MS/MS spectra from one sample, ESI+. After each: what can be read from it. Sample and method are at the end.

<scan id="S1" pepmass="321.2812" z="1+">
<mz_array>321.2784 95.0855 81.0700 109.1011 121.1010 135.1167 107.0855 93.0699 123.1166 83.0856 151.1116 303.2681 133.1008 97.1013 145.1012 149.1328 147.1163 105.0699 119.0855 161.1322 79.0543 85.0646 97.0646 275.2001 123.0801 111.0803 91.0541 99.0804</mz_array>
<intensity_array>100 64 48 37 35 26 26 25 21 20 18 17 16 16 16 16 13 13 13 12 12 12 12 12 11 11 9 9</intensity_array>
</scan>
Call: By mass alone: 119.0855 C9H11+, 109.1011 C8H13+, 107.0855 C8H11+, 105.0699 C8H9+, 99.0804 C6H11O+, 97.1013 C7H13+, 95.0855 C7H11+, 93.0699 C7H9+, 91.0541 C7H7+, 85.0646 C5H9O+, 83.0856 C6H11+, 81.0700 C6H9+, 79.0543 C6H7+. Retention time: 6.8 min.

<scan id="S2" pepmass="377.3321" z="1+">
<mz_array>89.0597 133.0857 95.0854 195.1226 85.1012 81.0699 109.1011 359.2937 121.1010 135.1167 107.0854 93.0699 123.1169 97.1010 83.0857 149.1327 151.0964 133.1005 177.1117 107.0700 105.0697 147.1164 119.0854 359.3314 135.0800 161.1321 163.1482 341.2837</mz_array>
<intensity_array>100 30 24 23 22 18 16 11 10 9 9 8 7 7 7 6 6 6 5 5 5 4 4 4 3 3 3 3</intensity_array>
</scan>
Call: By mass alone: 149.1327 C11H17+, 135.1167 C10H15+, 123.1169 C9H15+, 109.1011 C8H13+, 107.0854 C8H11+, 107.0700 C4H11O3+, 97.1010 C7H13+, 95.0854 C7H11+, 93.0699 C7H9+, 89.0597 C4H9O2+, 85.1012 C6H13+, 83.0857 C6H11+, 81.0699 C6H9+. Possible markers: 89.0597 (polyethylene glycol unit). Retention time: 6.9 min.

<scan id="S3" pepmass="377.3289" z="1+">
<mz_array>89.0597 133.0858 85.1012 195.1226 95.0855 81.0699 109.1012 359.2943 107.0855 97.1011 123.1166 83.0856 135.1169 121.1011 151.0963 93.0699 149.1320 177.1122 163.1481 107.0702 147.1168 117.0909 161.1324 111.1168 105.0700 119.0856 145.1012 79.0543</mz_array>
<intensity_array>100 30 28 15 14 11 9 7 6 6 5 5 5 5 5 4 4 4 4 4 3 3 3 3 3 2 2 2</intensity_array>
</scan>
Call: By mass alone: 123.1166 C9H15+, 109.1012 C8H13+, 107.0855 C8H11+, 97.1011 C7H13+, 95.0855 C7H11+, 89.0597 C4H9O2+, 85.1012 C6H13+, 83.0856 C6H11+, 81.0699 C6H9+. Possible markers: 89.0597 (polyethylene glycol unit). Retention time: 7.0 min.

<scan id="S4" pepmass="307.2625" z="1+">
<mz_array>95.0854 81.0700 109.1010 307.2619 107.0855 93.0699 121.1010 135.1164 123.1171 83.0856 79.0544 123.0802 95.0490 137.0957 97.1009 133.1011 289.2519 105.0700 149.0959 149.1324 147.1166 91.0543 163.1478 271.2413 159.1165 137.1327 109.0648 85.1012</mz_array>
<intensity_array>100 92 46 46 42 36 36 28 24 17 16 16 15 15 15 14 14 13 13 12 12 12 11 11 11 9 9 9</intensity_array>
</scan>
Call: Likely formula C20H34O2 ([M+H]+, ion C20H35O2+). Likely class: Fatty Acyls. Estimated probability 0.94. Retention time: 7.1 min.
Fragment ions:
- 79.0544 C6H7+
- 81.0700 C6H9+
- 83.0856 C6H11+
- 85.1012 C6H13+
- 91.0543 C7H7+
- 93.0699 C7H9+
- 95.0490 C6H7O+
- 95.0854 C7H11+
- 97.1009 C7H13+
- 105.0700 C8H9+
- 107.0855 C8H11+
- 109.0648 C7H9O+ (loss of C13H26O)
- 109.1010 C8H13+ (loss of C12H22O2)
- 123.1171 C9H15+ (loss of C11H20O2)
- 135.1164 C10H15+ (loss of C10H20O2)
- 137.0957 C9H13O+ (loss of C11H22O)
- 137.1327 C10H17+ (loss of C10H18O2)
- 147.1166 C11H15+ (loss of C9H20O2)
- 149.0959 C10H13O+ (loss of C10H22O)
- 149.1324 C11H17+ (loss of C9H18O2)
- 159.1165 C12H15+ (loss of C8H20O2)
- 163.1478 C12H19+ (loss of C8H16O2)
- 271.2413 C20H31+ (loss of 2 H2O)
- 289.2519 C20H33O+ (loss of H2O)
- 307.2619 C20H35O2+ (precursor)

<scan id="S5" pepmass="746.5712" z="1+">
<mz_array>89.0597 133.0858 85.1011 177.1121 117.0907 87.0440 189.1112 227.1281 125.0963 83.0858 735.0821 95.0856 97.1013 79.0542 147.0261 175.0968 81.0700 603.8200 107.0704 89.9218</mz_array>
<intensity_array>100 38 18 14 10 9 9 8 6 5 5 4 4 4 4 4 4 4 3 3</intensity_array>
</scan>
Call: By mass alone: 89.0597 C4H9O2+, 87.0440 C4H7O2+, 85.1011 C6H13+. Possible markers: 89.0597 (polyethylene glycol unit). Retention time: 6.8 min.

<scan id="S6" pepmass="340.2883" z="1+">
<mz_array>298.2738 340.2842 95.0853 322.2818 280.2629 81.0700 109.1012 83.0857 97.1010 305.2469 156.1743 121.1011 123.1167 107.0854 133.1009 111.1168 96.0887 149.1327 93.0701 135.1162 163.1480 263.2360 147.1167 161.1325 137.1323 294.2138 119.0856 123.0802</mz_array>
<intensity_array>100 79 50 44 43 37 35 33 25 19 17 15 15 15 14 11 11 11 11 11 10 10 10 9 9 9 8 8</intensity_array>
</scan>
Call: By mass alone: 137.1323 C10H17+, 135.1162 C10H15+, 123.1167 C9H15+, 119.0856 C9H11+, 111.1168 C8H15+, 109.1012 C8H13+, 107.0854 C8H11+, 97.1010 C7H13+, 95.0853 C7H11+, 93.0701 C7H9+, 83.0857 C6H11+, 81.0700 C6H9+. Retention time: 6.8 min.

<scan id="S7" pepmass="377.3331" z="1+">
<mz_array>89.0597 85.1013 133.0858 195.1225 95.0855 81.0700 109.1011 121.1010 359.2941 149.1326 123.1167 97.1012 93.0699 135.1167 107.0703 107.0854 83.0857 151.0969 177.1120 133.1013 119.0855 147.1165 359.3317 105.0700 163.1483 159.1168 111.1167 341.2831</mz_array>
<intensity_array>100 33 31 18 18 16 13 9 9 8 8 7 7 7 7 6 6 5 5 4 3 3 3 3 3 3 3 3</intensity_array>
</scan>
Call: By mass alone: 149.1326 C11H17+, 135.1167 C10H15+, 123.1167 C9H15+, 109.1011 C8H13+, 107.0854 C8H11+, 107.0703 C4H11O3+, 97.1012 C7H13+, 95.0855 C7H11+, 93.0699 C7H9+, 89.0597 C4H9O2+, 85.1013 C6H13+, 83.0857 C6H11+, 81.0700 C6H9+. Possible markers: 89.0597 (polyethylene glycol unit). Retention time: 7.0 min.

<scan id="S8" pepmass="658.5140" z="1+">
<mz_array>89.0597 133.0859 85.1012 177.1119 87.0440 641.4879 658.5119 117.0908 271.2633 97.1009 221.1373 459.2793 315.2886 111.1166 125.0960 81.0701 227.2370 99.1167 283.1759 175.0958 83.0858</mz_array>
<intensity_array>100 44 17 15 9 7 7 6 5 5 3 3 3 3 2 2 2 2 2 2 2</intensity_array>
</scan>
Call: [M+NH4]+ of C33H68O11; a weak lead is C13-Alcohol-10-ethoxylate, CCCCCCCCCCCCCOCCOCCOCCOCCOCCOCCOCCOCCOCCOCCO or something close to it. Likely class: Organooxygen compounds. Estimated probability 0.52. Retention time: 6.8 min.
Fragment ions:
- 85.1012 C6H13+
- 87.0440 C4H7O2+
- 89.0597 C4H9O2+
- 97.1009 C7H13+
- 117.0908 C6H13O2+
- 177.1119 C8H17O4+
- 271.2633 C17H35O2+
- 658.5119 C33H72NO11+ (precursor)
Candidates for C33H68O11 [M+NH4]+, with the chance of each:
- C13-Alcohol-10-ethoxylate, CCCCCCCCCCCCCOCCOCCOCCOCCOCCOCCOCCOCCOCCOCCO (0.41)
- CC(C)CCCCCCCCCCOCCOCCOCCOCCOCCOCCOCCOCCOCCOCCO (0.05)
- none of these (0.54)

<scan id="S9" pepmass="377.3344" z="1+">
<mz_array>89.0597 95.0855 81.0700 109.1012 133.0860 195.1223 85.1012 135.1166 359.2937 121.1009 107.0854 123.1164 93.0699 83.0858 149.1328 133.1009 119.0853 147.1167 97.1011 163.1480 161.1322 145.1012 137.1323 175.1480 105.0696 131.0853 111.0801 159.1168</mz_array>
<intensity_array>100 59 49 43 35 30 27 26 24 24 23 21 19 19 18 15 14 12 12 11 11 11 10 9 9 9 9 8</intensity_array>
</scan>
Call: By mass alone: 163.1480 C12H19+, 161.1322 C12H17+, 159.1168 C12H15+, 149.1328 C11H17+, 147.1167 C11H15+, 145.1012 C11H13+, 137.1323 C10H17+, 135.1166 C10H15+, 131.0853 C10H11+, 123.1164 C9H15+, 119.0853 C9H11+, 109.1012 C8H13+, 107.0854 C8H11+, 105.0696 C8H9+, 97.1011 C7H13+, 95.0855 C7H11+, 93.0699 C7H9+, 89.0597 C4H9O2+, 85.1012 C6H13+, 83.0858 C6H11+, 81.0700 C6H9+. Possible markers: 89.0597 (polyethylene glycol unit). Retention time: 6.8 min.

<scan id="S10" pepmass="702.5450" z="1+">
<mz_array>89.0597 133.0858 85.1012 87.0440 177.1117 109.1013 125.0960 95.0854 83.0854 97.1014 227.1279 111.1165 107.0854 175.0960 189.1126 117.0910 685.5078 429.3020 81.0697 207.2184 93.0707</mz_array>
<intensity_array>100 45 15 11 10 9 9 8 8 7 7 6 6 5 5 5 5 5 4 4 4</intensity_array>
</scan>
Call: By mass alone: 117.0910 C6H13O2+, 111.1165 C8H15+, 109.1013 C8H13+, 107.0854 C8H11+, 97.1014 C7H13+, 95.0854 C7H11+, 89.0597 C4H9O2+, 87.0440 C4H7O2+, 85.1012 C6H13+, 83.0854 C6H11+. Possible markers: 89.0597 (polyethylene glycol unit). Retention time: 6.8 min.

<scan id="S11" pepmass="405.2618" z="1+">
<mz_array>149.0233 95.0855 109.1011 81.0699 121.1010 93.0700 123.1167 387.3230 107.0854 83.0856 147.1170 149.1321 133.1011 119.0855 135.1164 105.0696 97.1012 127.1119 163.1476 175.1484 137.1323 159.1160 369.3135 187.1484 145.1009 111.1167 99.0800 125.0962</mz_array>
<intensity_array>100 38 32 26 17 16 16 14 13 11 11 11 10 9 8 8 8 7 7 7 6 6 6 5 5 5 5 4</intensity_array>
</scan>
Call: Likely formula C24H36O5 ([M+H]+, ion C24H37O5+). Estimated probability 0.76. Retention time: 7.4 min.
Fragment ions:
- 81.0699 C6H9+
- 83.0856 C6H11+
- 93.0700 C7H9+
- 95.0855 C7H11+
- 97.1012 C7H13+
- 99.0800 C6H11O+
- 105.0696 C8H9+
- 107.0854 C8H11+
- 109.1011 C8H13+
- 111.1167 C8H15+
- 119.0855 C9H11+
- 123.1167 C9H15+
- 127.1119 C8H15O+
- 135.1164 C10H15+
- 137.1323 C10H17+
- 145.1009 C11H13+
- 147.1170 C11H15+
- 149.0233 C8H5O3+
- 149.1321 C11H17+
- 159.1160 C12H15+
- 163.1476 C12H19+
- 175.1484 C13H19+
- 187.1484 C14H19+

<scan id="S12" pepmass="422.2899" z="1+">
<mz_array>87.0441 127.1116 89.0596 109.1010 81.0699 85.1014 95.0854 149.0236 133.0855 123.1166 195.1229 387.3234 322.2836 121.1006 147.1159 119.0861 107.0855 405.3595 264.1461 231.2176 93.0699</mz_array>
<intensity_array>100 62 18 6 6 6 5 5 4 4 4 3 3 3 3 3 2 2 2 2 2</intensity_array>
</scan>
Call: Best ion formula, uncertain: C24H40NO5+. This scan alone may not settle the call. Estimated probability 0.81. Retention time: 7.3 min.
Fragment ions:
- 81.0699 C6H9+
- 85.1014 C6H13+
- 87.0441 C4H7O2+
- 95.0854 C7H11+
- 109.1010 C8H13+
- 127.1116 C8H15O+
- 149.0236 C8H5O3+

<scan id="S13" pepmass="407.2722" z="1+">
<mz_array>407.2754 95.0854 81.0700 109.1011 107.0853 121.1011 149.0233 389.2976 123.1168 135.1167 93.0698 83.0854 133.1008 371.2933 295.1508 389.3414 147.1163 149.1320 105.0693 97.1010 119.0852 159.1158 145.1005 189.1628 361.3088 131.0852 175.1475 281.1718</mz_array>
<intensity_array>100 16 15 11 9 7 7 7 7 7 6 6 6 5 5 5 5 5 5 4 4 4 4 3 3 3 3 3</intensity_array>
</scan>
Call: Formula candidates: C31H35+ (score 0.38, explains 77%); C23H39N2O2S+ (score 0.09, explains 77%). By mass alone: 149.1320 C11H17+, 147.1163 C11H15+, 145.1005 C11H13+, 135.1167 C10H15+, 131.0852 C10H11+, 123.1168 C9H15+, 119.0852 C9H11+, 109.1011 C8H13+, 107.0853 C8H11+, 105.0693 C8H9+, 97.1010 C7H13+, 95.0854 C7H11+, 93.0698 C7H9+, 83.0854 C6H11+, 81.0700 C6H9+. Retention time: 7.1 min.

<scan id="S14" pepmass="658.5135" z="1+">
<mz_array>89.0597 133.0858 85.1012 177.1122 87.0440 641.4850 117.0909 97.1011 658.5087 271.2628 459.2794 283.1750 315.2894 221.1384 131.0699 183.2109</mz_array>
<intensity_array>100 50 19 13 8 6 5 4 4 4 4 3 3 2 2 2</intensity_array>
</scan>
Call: [M+NH4]+ of C33H68O11; a weak lead is C13-Alcohol-10-ethoxylate, CCCCCCCCCCCCCOCCOCCOCCOCCOCCOCCOCCOCCOCCOCCO or something close to it. Likely class: Organooxygen compounds. Estimated probability 0.52. Retention time: 6.7 min.
Fragment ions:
- 85.1012 C6H13+
- 87.0440 C4H7O2+
- 89.0597 C4H9O2+
- 97.1011 C7H13+
- 117.0909 C6H13O2+
- 177.1122 C8H17O4+
- 271.2628 C17H35O2+
- 641.4850 C33H69O11+ (loss of NH3)
- 658.5087 C33H72NO11+ (precursor)
Candidates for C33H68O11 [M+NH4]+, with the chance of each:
- C13-Alcohol-10-ethoxylate, CCCCCCCCCCCCCOCCOCCOCCOCCOCCOCCOCCOCCOCCOCCO (0.41)
- CC(C)CCCCCCCCCCOCCOCCOCCOCCOCCOCCOCCOCCOCCOCCO (0.05)
- none of these (0.54)

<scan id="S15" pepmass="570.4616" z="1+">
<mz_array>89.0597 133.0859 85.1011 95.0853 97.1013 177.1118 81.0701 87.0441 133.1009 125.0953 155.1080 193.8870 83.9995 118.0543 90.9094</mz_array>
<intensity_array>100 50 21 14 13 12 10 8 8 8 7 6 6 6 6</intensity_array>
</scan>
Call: By mass alone: 97.1013 C7H13+, 95.0853 C7H11+, 89.0597 C4H9O2+, 87.0441 C4H7O2+, 85.1011 C6H13+, 81.0701 C6H9+. Possible markers: 89.0597 (polyethylene glycol unit). Retention time: 6.9 min.

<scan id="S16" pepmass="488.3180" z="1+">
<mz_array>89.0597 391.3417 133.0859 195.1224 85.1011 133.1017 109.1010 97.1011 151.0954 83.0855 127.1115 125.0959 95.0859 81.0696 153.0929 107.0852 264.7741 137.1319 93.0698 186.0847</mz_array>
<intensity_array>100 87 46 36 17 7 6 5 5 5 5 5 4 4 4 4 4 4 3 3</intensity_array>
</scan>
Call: By mass alone: 109.1010 C8H13+, 97.1011 C7H13+, 89.0597 C4H9O2+, 85.1011 C6H13+, 83.0855 C6H11+. Possible markers: 89.0597 (polyethylene glycol unit). Retention time: 6.8 min.

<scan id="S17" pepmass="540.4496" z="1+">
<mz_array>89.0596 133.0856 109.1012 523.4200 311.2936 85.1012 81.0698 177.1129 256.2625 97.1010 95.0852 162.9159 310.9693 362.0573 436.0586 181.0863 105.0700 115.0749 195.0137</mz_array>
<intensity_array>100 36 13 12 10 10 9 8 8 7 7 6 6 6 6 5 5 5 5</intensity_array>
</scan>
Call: Best ion formula, uncertain: C28H62NO8+. This scan alone may not settle the call. Estimated probability 0.72. Retention time: 7.3 min.
Fragment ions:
- 81.0698 C6H9+
- 85.1012 C6H13+
- 95.0852 C7H11+
- 97.1010 C7H13+
- 105.0700 C8H9+
- 109.1012 C8H13+
- 115.0749 C6H11O2+
- 181.0863 C10H13O3+
- 256.2625 C16H34NO+
- 523.4200 C28H59O8+ (loss of NH3)
Candidates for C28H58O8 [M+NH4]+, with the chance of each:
- CCCCCCCCCCCCCCOCCOCCOCCOCCOCCOCCOCCO (0.33)
- none of these (0.67)

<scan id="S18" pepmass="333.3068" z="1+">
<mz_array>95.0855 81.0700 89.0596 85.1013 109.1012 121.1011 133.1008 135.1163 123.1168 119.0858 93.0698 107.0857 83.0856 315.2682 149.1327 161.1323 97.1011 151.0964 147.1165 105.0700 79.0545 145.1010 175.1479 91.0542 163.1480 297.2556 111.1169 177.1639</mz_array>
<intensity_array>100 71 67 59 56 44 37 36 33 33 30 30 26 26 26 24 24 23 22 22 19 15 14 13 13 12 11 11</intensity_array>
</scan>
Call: By mass alone: 123.1168 C9H15+, 119.0858 C9H11+, 111.1169 C8H15+, 109.1012 C8H13+, 107.0857 C8H11+, 105.0700 C8H9+, 97.1011 C7H13+, 95.0855 C7H11+, 93.0698 C7H9+, 91.0542 C7H7+, 89.0596 C4H9O2+, 85.1013 C6H13+, 83.0856 C6H11+, 81.0700 C6H9+, 79.0545 C6H7+. Possible markers: 89.0596 (polyethylene glycol unit). Retention time: 7.0 min.

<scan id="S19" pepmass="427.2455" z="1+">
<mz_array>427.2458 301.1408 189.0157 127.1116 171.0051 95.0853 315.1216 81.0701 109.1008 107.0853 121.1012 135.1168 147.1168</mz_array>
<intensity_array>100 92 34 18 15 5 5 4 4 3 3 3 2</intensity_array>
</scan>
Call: Likely formula C24H36O5 ([M+Na]+, ion C24H36NaO5+). Likely class: Benzene and substituted derivatives. Estimated probability 0.85. Retention time: 7.3 min.
Fragment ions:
- 81.0701 C6H9+
- 95.0853 C7H11+
- 109.1008 C8H13+
- 127.1116 C8H15O+
- 189.0157 C8H6NaO4+
- 301.1408 C16H22NaO4+ (loss of C8H14O)
- 315.1216 C16H20NaO5+ (loss of C8H16)
- 427.2458 C24H36NaO5+ (precursor)
Candidates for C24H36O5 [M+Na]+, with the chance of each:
- 2-O-octanoyl 1-O-octyl benzene-1,2-dicarboxylate, CCCCCCCCOC(=O)c1ccccc1C(=O)OC(=O)CCCCCCC (0.11)
- CCCCC(CC)COC(=O)c1ccccc1C(=O)OCC(CC)CCC(C)=O (in silico) (0.06)
- none of these (0.83)

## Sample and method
Species named by the depositors: Homo sapiens
Mass spectrometer: Q Exactive
Extract: ethanol
Setting: house
Material: surface swab
Data set: Homechem LCMS data
Keywords: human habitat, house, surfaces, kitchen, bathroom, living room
